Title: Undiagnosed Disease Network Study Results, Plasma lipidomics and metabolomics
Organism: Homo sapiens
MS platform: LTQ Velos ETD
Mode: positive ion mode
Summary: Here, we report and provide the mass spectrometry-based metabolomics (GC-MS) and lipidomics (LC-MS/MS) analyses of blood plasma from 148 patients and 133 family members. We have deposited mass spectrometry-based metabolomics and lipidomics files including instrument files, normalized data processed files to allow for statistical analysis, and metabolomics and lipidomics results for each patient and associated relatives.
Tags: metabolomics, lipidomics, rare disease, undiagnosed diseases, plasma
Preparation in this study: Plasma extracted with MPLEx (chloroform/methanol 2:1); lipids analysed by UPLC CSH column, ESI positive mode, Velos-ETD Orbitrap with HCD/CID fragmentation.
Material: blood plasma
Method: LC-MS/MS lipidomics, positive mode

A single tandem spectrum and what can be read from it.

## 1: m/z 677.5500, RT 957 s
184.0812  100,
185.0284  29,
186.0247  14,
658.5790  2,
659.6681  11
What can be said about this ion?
Likely inorganic or metal-containing ion. This scan alone may not settle the call. (p = 0.78)
